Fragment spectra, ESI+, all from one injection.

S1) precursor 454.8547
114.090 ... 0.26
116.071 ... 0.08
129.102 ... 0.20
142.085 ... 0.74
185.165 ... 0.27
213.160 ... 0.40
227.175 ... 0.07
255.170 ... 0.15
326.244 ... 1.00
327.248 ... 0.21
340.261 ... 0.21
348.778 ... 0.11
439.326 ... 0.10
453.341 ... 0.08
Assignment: Fragments with one fitting formula: 116.071 C5H10NO2+. Retention time: 6.5 min.

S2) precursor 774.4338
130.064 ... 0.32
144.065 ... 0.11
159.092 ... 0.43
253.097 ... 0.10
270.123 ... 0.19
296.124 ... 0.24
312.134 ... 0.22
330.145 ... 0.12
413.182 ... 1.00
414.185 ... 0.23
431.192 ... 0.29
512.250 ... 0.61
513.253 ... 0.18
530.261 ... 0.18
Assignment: Likely formula C38H59N7O10 ([M+H]+, ion C38H60N7O10+). (p = 0.80). Retention time: 7.4 min.

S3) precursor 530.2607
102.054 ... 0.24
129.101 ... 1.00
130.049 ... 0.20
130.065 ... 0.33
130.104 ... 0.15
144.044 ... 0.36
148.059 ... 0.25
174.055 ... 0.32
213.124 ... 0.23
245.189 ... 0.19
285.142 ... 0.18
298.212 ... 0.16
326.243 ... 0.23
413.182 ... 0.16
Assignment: Fragments with one fitting formula: 102.054 C4H8NO2+. Retention time: 7.2 min.

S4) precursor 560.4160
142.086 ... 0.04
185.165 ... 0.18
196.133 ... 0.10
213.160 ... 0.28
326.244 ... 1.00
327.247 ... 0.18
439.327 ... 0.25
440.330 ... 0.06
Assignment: Tentatively CNC(C(=O)NC(C(=O)N(C)C(C(=O)N(C)C(C(=O)NCCc1ccccc1)C(C)C)C(C)C)C(C)C)C(C)C or a related isomer (C31H53N5O4, [M+H]+). Likely class: Carboxylic acids and derivatives. (p = 0.55). Retention time: 7.3 min.
Structure candidates for C31H53N5O4 [M+H]+, most likely first: 0.55 CNC(C(=O)NC(C(=O)N(C)C(C(=O)N(C)C(C(=O)NCCc1ccccc1)C(C)C)C(C)C)C(C)C)C(C)C; 0.04 CC(C)C(N)C(=O)N(C)C(C(=O)N(C)C(C(=O)N(C)C(C(=O)NCCc1ccccc1)C(C)C)C(C)C)C(C)C (in silico); 0.41 something else

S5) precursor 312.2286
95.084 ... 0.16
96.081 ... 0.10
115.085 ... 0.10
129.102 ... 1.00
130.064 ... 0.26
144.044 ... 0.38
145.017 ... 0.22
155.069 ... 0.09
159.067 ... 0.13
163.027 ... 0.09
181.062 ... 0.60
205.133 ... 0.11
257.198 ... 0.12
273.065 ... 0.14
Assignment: Fragments with one fitting formula: 115.085 C5H11N2O+, 96.081 C6H10N+. Retention time: 7.0 min.

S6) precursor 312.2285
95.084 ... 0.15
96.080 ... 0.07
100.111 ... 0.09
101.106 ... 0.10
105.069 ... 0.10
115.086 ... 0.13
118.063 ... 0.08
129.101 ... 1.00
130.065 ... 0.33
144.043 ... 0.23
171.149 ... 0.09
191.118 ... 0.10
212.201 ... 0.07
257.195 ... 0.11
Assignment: Fragments with one fitting formula: 115.086 C5H11N2O+, 101.106 C5H13N2+, 100.111 C6H14N+. Retention time: 7.1 min.

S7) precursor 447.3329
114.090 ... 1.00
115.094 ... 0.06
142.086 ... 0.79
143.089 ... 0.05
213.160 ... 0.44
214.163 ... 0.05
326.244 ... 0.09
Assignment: Tentatively CNC(C(=O)NC(C(=O)N(C)C(C(=O)NCCc1ccccc1)C(C)C)C(C)C)C(C)C or a related isomer (C25H42N4O3, [M+H]+). This scan alone may not settle the call. (p = 0.51). Retention time: 6.8 min.
Structure candidates for C25H42N4O3 [M+H]+, most likely first: 0.32 CNC(C(=O)NC(C(=O)N(C)C(C(=O)NCCc1ccccc1)C(C)C)C(C)C)C(C)C; 0.04 CC(C)C(N)C(=O)N(C)C(C(=O)N(C)C(C(=O)NCCc1ccccc1)C(C)C)C(C)C (in silico); 0.64 something else

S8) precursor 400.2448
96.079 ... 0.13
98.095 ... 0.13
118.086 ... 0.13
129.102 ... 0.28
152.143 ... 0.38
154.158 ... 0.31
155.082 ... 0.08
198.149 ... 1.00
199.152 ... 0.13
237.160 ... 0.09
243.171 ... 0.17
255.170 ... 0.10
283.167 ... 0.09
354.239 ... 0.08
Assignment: Fragments with one fitting formula: 154.158 C10H20N+, 118.086 C5H12NO2+, 98.095 C6H12N+. Formula candidates: C19H34N3O6+ 0.17. Retention time: 7.1 min.

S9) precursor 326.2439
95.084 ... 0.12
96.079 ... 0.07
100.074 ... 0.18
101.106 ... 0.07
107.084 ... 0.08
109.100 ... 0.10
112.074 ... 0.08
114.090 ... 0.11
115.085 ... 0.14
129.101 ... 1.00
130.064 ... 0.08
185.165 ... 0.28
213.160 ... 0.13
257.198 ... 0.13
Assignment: Fragments with one fitting formula: 115.085 C5H11N2O+, 101.106 C5H13N2+. Formula candidates: C17H32N3O3+ 0.09. Retention time: 6.6 min.

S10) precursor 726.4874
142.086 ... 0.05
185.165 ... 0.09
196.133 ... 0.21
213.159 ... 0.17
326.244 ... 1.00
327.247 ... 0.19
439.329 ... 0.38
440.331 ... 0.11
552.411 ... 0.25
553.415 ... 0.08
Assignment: Main product ions: 213.159 C11H21N2O2+, 196.133 C11H18NO2+, 185.165 C10H21N2O+, 142.086 C7H12NO2+. Likely formula C39H63N7O6 ([M+H]+, ion C39H64N7O6+). (p = 0.81). Retention time: 7.4 min.
Structure candidates for C39H63N7O6 [M+H]+, most likely first: 0.15 CNC(C(=O)NC(C(=O)N(C)C(C(=O)N(C)C(C(=O)N(C)C(C(=O)NCC(=O)c1c[nH]c2ccccc12)C(C)C)C(C)C)C(C)C)C(C)C)C(C)C (in silico); 0.03 CC(C)C(N)C(=O)N(C)C(C(=O)N(C)C(C(=O)N(C)C(C(=O)N(C)C(C(=O)NCC(=O)c1c[nH]c2ccccc12)C(C)C)C(C)C)C(C)C)C(C)C (in silico); 0.82 something else

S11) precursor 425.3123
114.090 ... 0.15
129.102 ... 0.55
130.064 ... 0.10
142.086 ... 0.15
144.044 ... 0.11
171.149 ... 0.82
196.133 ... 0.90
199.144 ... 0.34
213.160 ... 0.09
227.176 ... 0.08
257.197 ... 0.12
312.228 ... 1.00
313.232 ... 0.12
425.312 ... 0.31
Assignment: Formula candidates: C27H41N2O2+ 0.37. Retention time: 7.1 min.

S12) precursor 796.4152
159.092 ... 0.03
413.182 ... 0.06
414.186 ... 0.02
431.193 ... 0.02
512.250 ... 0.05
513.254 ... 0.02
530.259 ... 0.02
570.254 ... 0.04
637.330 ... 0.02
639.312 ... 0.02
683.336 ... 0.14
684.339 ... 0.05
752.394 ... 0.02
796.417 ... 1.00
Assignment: Likely formula C38H59N7O10 ([M+Na]+, ion C38H59N7NaO10+). Another ion of the same compound would help confirm this. (p = 0.74). Retention time: 7.4 min.

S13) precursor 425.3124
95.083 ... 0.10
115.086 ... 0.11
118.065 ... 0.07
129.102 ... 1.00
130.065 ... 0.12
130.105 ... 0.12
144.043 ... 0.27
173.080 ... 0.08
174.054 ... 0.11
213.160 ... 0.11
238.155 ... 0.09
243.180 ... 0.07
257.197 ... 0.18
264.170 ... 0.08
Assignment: Fragments with one fitting formula: 115.086 C5H11N2O+. Formula candidates: C27H41N2O2+ 0.34. Retention time: 7.0 min.

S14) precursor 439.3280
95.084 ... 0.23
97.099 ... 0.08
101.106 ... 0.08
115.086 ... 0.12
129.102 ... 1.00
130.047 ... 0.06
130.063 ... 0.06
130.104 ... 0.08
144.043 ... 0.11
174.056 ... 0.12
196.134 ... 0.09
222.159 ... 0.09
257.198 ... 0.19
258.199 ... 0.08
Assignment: Fragments with one fitting formula: 115.086 C5H11N2O+, 101.106 C5H13N2+, 97.099 C7H13+. Formula candidates: C28H43N2O2+ 0.26. Retention time: 6.9 min.

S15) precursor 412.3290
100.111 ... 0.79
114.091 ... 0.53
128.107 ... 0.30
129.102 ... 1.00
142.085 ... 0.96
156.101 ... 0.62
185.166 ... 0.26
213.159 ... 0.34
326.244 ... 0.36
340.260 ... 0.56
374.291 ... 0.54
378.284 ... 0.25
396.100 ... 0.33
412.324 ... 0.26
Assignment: Fragments with one fitting formula: 100.111 C6H14N+. Retention time: 6.4 min.

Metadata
Sample origin: Photorhabdus or Xenorhabdus
Acquired on: impact
Preparation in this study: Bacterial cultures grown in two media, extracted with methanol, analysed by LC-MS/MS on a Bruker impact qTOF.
Extract: methanol
Method: Bruker impact qTOF LC-MS/MS
Material: bacterial culture extract
Project: PhotoXeno Thai screen
Keywords: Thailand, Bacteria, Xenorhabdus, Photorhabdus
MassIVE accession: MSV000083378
